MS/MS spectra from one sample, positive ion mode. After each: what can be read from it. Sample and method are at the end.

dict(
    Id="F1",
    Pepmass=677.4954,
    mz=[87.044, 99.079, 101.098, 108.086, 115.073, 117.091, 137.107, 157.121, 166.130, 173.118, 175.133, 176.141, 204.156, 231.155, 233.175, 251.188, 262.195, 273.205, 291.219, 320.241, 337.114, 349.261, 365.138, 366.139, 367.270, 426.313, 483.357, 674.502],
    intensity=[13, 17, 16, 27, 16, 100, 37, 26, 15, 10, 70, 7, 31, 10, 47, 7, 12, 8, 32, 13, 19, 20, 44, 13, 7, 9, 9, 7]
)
Tentative composition C40H69O8+. This scan alone may not settle the call. It comes off at 481 s.

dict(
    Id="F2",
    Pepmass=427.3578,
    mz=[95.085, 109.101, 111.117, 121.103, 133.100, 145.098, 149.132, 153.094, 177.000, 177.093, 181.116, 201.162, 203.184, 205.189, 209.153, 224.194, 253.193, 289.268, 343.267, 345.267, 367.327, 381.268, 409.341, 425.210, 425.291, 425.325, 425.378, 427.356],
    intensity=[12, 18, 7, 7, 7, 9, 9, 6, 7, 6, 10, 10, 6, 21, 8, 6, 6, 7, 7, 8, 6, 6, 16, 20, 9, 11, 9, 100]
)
The ion is C29H47O2+. This scan alone may not settle the call. It comes off at 475 s.

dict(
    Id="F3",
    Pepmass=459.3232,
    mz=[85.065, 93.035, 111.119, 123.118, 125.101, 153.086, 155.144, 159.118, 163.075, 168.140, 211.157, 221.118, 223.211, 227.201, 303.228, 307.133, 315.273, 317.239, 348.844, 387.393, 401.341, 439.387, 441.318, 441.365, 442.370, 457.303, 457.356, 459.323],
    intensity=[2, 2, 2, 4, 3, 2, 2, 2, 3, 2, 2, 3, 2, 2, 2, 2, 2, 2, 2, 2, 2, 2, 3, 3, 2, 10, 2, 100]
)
Tentative composition C30H44NaO2+. This ion alone may not settle the call. It comes off at 477 s.

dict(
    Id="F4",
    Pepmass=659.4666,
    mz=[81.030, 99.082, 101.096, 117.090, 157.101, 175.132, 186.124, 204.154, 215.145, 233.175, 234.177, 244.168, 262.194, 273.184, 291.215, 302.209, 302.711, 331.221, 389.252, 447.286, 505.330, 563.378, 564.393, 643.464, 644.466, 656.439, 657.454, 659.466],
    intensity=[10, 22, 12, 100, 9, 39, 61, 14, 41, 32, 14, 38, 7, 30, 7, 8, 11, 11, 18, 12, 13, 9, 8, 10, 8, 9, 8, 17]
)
Small ions: 157.101 C12H13+, 101.096 C6H13O+. It comes off at 469 s.

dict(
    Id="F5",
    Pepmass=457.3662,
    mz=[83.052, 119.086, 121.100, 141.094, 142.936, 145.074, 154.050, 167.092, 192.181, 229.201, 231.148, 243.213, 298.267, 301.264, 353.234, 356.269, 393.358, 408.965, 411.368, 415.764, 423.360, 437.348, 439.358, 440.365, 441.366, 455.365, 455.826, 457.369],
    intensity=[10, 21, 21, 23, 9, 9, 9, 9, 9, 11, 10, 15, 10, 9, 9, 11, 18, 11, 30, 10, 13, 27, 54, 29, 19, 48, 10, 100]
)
Tentative composition C30H49O3+. It comes off at 482 s.

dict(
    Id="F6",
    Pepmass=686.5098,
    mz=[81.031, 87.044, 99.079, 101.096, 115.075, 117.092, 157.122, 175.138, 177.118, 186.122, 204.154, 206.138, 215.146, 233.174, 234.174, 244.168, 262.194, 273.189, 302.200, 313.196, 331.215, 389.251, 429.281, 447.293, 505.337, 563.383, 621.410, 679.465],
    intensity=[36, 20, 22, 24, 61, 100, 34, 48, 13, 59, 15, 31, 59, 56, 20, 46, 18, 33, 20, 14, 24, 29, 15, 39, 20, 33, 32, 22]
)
Small ions: 157.122 C9H17O2+, 115.075 C6H11O2+, 101.096 C6H13O+, 87.044 C4H7O2+. It comes off at 484 s.

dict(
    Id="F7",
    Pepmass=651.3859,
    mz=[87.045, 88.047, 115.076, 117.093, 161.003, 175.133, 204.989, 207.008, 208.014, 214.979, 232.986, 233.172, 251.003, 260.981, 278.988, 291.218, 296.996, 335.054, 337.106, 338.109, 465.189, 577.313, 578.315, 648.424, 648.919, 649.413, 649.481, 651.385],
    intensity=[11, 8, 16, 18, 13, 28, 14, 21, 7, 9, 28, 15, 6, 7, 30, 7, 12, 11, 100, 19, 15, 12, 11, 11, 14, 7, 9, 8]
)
Tentative composition C39H55O8+. This scan alone may not settle the call. It comes off at 475 s.
Fragment ions: m/z 651.385 precursor | m/z 577.313 C35H45O7+ (C4H10O lost) | m/z 465.189 C27H29O7+ | m/z 337.106 C20H17O5+ | m/z 335.054 C19H11O6+ | m/z 175.133 C9H19O3+ | m/z 115.076 C6H11O2+ | m/z 87.045 C4H7O2+

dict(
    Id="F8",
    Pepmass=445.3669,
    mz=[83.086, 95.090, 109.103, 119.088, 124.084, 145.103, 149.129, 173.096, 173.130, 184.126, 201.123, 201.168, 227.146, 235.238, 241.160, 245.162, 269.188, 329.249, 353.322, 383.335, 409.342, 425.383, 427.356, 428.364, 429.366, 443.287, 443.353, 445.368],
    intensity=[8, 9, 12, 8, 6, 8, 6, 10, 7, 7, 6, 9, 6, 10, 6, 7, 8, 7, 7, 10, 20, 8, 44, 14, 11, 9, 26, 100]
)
The ion is C29H49O3+. It comes off at 473 s.

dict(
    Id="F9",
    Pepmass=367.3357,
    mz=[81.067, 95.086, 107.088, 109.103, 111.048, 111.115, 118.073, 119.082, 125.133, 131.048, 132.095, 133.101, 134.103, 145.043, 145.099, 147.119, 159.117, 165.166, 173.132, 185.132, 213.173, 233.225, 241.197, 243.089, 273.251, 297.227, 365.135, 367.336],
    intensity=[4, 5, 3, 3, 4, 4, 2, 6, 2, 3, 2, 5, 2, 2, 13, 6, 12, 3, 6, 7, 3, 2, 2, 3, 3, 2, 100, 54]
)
The ion is C27H43+. This scan alone may not settle the call. Much of the strong signal is not assigned to this ion. It comes off at 473 s.

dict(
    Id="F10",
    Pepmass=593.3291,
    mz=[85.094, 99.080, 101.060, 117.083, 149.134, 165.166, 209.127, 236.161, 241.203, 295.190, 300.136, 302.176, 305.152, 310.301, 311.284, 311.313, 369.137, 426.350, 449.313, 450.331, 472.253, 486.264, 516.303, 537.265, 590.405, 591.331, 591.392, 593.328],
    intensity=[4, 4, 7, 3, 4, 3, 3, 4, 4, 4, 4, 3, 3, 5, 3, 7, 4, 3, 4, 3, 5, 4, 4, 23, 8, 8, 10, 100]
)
Precursor loses C4H8 to 537.265. Small ions: 101.060 C5H9O2+, 99.080 C6H11O+. It comes off at 465 s.

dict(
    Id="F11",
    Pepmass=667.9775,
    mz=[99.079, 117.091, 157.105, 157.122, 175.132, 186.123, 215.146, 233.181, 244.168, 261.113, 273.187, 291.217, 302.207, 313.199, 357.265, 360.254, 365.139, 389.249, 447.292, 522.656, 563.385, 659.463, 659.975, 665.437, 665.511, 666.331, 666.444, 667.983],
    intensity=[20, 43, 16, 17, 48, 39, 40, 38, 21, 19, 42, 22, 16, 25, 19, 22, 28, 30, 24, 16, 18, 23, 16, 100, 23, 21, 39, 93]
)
Small ions: 157.122 C9H17O2+, 117.091 C6H13O2+. It comes off at 471 s.

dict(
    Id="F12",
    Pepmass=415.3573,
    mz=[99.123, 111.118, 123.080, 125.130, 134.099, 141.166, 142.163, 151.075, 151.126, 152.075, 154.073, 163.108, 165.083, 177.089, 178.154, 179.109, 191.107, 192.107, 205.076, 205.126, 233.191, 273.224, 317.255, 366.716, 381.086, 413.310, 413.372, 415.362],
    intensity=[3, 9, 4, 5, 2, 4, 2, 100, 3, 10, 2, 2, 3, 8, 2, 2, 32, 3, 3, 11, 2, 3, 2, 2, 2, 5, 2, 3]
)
Tentative composition C28H47O2+. This scan alone may not settle the call. It comes off at 464 s.
Possible structures for C28H46O2 [M+H]+ (probability): CC(C)=CCCC(C)CCCC(C)CCCC1(C)CCc2cc(O)c(C)c(C)c2O1 0.05 | CC(C)=CCCC(C)CCCC(C)CCCC1(C)CCc2c(C)c(O)cc(C)c2O1 0.03 | CC(=CCCC1(C)CCc2cc(O)c(C)c(C)c2O1)CCCC(C)CCCC(C)C 0.03 | CC(=CCCC(C)CCCC1(C)CCc2c(C)c(O)cc(C)c2O1)CCCC(C)C 0.03 | CC(=CCCC(C)CCCC1(C)CCc2cc(O)c(C)c(C)c2O1)CCCC(C)C 0.03 | other 0.83
Fragment ions: m/z 191.107 C12H15O2+ | m/z 151.075 C9H11O2+ | m/z 123.080 C8H11O+

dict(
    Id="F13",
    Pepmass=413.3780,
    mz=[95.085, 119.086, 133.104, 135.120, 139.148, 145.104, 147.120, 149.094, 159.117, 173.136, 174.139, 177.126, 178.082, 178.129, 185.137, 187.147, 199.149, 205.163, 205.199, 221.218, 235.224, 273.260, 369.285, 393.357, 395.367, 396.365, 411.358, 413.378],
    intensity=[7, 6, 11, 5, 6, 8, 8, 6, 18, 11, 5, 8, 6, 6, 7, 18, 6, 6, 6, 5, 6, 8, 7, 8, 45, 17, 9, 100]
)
The ion is C29H49O+. It comes off at 470 s.

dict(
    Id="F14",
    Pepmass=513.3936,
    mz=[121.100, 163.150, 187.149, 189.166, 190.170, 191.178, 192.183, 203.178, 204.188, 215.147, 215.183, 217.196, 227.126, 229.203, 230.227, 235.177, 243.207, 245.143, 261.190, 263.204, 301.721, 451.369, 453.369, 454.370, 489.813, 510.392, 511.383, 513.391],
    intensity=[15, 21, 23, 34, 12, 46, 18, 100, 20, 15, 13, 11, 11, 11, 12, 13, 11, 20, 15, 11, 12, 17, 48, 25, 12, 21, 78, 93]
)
The ion is C33H53O4+. It comes off at 476 s.

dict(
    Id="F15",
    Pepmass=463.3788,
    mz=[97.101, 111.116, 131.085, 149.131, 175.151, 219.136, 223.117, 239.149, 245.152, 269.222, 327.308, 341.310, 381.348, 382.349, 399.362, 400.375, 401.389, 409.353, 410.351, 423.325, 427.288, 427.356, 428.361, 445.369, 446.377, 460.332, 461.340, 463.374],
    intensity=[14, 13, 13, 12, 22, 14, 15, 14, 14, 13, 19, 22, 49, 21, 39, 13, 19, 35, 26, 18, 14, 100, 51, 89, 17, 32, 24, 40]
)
The ion is C29H51O4+. It comes off at 481 s.

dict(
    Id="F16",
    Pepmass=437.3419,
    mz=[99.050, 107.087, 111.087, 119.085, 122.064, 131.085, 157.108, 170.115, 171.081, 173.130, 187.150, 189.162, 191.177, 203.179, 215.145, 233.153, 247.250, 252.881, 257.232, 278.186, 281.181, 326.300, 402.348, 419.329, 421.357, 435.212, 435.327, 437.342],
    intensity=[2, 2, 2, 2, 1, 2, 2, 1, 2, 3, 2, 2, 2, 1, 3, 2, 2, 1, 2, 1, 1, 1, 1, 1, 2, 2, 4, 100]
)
Tentative composition C30H45O2+. It comes off at 478 s.

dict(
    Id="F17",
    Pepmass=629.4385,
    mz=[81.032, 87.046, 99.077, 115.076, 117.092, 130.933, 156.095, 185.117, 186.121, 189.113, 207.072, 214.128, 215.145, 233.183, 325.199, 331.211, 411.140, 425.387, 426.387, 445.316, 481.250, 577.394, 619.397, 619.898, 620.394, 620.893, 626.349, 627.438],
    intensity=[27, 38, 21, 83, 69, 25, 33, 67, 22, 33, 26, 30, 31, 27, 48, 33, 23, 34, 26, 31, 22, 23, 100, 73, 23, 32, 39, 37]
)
Small ions: 115.076 C6H11O2+. It comes off at 464 s.

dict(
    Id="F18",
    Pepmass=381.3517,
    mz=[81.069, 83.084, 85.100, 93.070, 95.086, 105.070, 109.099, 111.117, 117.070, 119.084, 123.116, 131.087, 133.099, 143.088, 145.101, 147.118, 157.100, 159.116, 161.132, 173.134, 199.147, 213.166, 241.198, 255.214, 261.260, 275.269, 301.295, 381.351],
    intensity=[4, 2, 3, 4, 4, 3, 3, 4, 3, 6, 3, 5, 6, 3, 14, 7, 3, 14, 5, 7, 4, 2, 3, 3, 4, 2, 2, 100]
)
Tentative composition C28H45+. This scan alone may not settle the call. It comes off at 485 s.

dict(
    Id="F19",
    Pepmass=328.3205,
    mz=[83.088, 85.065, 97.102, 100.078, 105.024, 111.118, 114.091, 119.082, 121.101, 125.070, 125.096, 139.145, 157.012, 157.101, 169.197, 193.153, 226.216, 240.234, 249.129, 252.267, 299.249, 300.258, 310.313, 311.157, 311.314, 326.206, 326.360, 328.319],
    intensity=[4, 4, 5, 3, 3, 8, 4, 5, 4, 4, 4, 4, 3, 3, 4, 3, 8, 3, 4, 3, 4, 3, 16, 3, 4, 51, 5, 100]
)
Tentative composition C20H42NO2+. It comes off at 466 s.

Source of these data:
Organism: Homo sapiens
Mass spectrometer: maXis
Material: feces
Study: Danone fermentation study
